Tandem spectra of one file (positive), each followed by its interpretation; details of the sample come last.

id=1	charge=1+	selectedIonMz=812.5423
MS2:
753.4666	0.068 C41H70O10P+ loss of C3H9N
724.4520	0.283 C39H67NO9P+ loss of C5H12O
665.3782	0.665
629.4750	0.751
611.4643	0.241
541.3858	0.681
500.3116	0.100 C26H47NO6P+
441.2373	0.069
388.1866	0.077 C18H31NO6P+
376.1142	0.067 C15H23NO8P+
304.0920	0.160
207.9982	0.106
184.0732	1.000 C5H15NO4P+
146.9818	0.247
Interpretation: Best ion formula, uncertain: C44H79NO10P+. The call may need more than this one scan. RT = 36.8 min

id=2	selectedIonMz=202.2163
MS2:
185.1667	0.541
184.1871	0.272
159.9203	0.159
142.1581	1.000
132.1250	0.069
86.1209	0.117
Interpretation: C12H28NO+; most likely C12H27NO as [M+H]+. No structure assigned. Much of the strong signal is not assigned to this ion. RT = 33.3 min

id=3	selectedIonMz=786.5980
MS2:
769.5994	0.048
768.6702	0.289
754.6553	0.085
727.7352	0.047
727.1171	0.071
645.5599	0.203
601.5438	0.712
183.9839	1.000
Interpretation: Best ion formula, uncertain: C44H85NO8P+. Much of the strong signal is not assigned to this ion. RT = 36.3 min

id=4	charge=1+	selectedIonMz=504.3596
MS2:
459.3021	0.124 C28H44O3P+ loss of C2H7N
403.2390	0.621 C24H36O3P+ loss of C6H15N
347.1771	1.000 C20H28O3P+ loss of C10H23N
291.1137	0.087 C16H20O3P+
Interpretation: [M+NH4]+ of C30H47O3P; best candidate, uncertain: bis(2,4-ditert-butylphenyl) ethyl phosphite, CCOP(Oc1ccc(C(C)(C)C)cc1C(C)(C)C)Oc1ccc(C(C)(C)C)cc1C(C)(C)C. RT = 38.5 min.
Possible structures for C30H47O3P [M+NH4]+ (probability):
0.61 bis(2,4-ditert-butylphenyl) ethyl phosphite, CCOP(Oc1ccc(C(C)(C)C)cc1C(C)(C)C)Oc1ccc(C(C)(C)C)cc1C(C)(C)C
0.39 other

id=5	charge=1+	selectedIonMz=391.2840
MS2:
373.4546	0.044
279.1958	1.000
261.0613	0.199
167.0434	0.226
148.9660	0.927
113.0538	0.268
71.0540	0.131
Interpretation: Best ion formula, uncertain: C24H39O4+. Much of the strong signal is not assigned to this ion. RT = 37.4 min

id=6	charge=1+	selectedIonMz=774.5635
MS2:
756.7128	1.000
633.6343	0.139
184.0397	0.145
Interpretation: Best ion formula, uncertain: C42H81NO9P+. Much of the strong signal is not assigned to this ion. RT = 36.7 min

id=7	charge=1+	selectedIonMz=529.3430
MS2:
473.2815	0.334 C28H42O4P+ loss of C4H8
417.2190	1.000 C24H34O4P+ loss of C8H16
361.1564	0.209 C20H26O4P+ loss of C12H24
Interpretation: Best ion formula, uncertain: C32H50O4P+. RT = 34.4 min

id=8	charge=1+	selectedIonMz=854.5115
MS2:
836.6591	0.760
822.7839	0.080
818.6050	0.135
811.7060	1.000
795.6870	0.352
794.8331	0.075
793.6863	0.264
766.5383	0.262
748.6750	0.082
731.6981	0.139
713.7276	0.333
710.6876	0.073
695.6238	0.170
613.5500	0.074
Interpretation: Best ion formula, uncertain: C43H78NNaO12P+. This ion alone may not settle the call. Much of the strong signal is not assigned to this ion. RT = 32.4 min

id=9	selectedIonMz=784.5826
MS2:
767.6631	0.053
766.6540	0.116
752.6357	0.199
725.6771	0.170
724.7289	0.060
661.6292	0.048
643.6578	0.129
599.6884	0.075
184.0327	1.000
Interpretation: Best ion formula, uncertain: C44H83NO8P+. RT = 36.3 min

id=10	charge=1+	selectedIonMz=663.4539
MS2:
551.3301	0.097 C34H48O4P+ loss of C8H16
495.2655	0.480 C30H40O4P+ loss of C12H24
439.2031	1.000 C26H32O4P+
383.1404	0.359 C22H24O4P+
327.0785	0.059 C18H16O4P+
Interpretation: Likely Tris(2,4-di-tert-butylphenyl)phosphate, CC(C)(C)c1ccc(OP(=O)(Oc2ccc(C(C)(C)C)cc2C(C)(C)C)Oc2ccc(C(C)(C)C)cc2C(C)(C)C)c(C(C)(C)C)c1 or a close isomer (C42H63O4P, [M+H]+). RT = 32.8 min.
Possible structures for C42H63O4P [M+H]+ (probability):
0.43 Tris(2,4-di-tert-butylphenyl)phosphate, CC(C)(C)c1ccc(OP(=O)(Oc2ccc(C(C)(C)C)cc2C(C)(C)C)Oc2ccc(C(C)(C)C)cc2C(C)(C)C)c(C(C)(C)C)c1
0.03 tris(3,5-ditert-butylphenyl) phosphate, CC(C)(C)c1cc(OP(=O)(Oc2cc(C(C)(C)C)cc(C(C)(C)C)c2)Oc2cc(C(C)(C)C)cc(C(C)(C)C)c2)cc(C(C)(C)C)c1
0.54 other

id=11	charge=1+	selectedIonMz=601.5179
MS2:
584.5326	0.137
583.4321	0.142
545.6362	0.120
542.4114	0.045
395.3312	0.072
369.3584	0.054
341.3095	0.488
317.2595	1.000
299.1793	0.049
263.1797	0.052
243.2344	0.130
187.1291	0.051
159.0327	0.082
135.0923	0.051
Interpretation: Best ion formula, uncertain: C39H69O4+. Much of the strong signal is not assigned to this ion. RT = 33.8 min

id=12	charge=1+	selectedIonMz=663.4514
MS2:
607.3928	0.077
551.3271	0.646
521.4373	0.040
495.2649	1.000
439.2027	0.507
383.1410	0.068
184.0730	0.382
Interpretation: Formula candidates: C42H64O4P+ (87% of fragment height). Top candidate: [M+H]+ of C42H63O4P. Assuming C42H64O4P+: peaks explained: 607.3928 C38H56O4P+, 551.3271 C34H48O4P+, 495.2649 C30H40O4P+, 439.2027 C26H32O4P+, 383.1410 C22H24O4P+. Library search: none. RT = 33.9 min

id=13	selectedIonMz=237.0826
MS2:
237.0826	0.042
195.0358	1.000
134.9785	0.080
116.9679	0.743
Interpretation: Likely calcium adduct ion: CaC8H21O3S+. RT = 38.6 min

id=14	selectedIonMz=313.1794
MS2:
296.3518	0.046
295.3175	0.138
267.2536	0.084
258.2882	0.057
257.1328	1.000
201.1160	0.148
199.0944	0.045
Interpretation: Ion formula C20H25O3+; adduct and structure open. This scan alone may not settle the call. RT = 33.3 min

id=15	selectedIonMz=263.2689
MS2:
245.2258	0.073
220.9743	0.047
137.1330	0.045 C10H17+ loss of C4H18N2O2
132.1383	1.000 C7H18NO+ loss of C7H17NO
109.1001	0.046 C8H13+ loss of C6H22N2O2
104.9923	0.061
Interpretation: Best ion formula, uncertain: C14H35N2O2+. RT = 35.5 min

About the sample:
Organism or sample type: Papio anubis
MS platform: LTQ Orbitrap Velos (Thermo Scientific)
Run details: material: fetal cardiac tissue
Study: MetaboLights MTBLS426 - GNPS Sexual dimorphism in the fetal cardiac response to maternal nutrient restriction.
